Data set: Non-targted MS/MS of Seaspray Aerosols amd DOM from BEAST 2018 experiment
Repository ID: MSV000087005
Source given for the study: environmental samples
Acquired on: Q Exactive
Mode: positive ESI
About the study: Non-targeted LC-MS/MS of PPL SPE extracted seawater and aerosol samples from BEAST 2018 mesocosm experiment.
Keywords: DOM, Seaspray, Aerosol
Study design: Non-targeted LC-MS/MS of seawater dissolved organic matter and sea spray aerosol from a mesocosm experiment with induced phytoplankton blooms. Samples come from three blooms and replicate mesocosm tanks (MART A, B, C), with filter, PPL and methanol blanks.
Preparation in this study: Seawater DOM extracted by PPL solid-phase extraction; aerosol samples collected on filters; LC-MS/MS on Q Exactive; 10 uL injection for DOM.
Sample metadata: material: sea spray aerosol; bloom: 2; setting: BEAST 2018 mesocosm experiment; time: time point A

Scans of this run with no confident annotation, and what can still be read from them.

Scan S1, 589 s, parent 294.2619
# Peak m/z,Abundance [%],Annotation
85.1007,12.5,C6H13+
89.0591,60.9,
107.0695,4.0,C4H11O3+
125.9975,100.0,
133.0849,17.8,
151.0954,46.8,C6H15O4+
277.2355,16.5,C15H33O4+ (NH3 lost)
Identity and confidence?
Likely formula C15H32O4 ([M+NH4]+, ion C15H36NO4+). Class: Organooxygen compounds.
Possible structures for C15H32O4 [M+NH4]+ (probability): 2-[2-(2-nonoxyethoxy)ethoxy]ethanol, CCCCCCCCCOCCOCCOCCO, p=45%; 2-[2-[2-(7-methyloctoxy)ethoxy]ethoxy]ethanol, CC(C)CCCCCCOCCOCCOCCO, p=4%; other, p=51%

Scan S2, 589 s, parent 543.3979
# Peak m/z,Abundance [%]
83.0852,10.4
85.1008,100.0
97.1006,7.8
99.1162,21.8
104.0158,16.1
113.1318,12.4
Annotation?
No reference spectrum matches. Tentative formulas, best first: C30H59N2O2S2+, score 0.31; C32H56NaO5+, score 0.15. By mass alone: 113.1318 C8H17+, 99.1162 C7H15+, 97.1006 C7H13+, 85.1008 C6H13+, 83.0852 C6H11+.

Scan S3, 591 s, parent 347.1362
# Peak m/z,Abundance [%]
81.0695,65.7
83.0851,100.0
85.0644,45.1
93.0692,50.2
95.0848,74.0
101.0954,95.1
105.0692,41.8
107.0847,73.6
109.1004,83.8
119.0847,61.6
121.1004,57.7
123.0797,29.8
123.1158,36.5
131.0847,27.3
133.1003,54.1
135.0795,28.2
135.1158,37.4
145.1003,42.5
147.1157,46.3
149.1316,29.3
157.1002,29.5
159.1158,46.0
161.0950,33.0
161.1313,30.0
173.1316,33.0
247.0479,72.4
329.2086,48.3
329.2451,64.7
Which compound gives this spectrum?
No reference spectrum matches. Tentative formulas, best first: C21H19N2O3+, score 0.39; C12H29O7P2+, score 0.29. By mass alone: 173.1316 C13H17+, 161.1313 C12H17+, 159.1158 C12H15+, 157.1002 C12H13+, 149.1316 C11H17+, 147.1157 C11H15+, 145.1003 C11H13+, 135.1158 C10H15+, 135.0795 C9H11O+, 133.1003 C10H13+, 131.0847 C10H11+, 123.1158 C9H15+, 123.0797 C8H11O+, 121.1004 C9H13+, 119.0847 C9H11+, 109.1004 C8H13+, 107.0847 C8H11+, 105.0692 C8H9+, 101.0954 C6H13O+, 95.0848 C7H11+, 93.0692 C7H9+, 85.0644 C5H9O+, 83.0851 C6H11+, 81.0695 C6H9+.
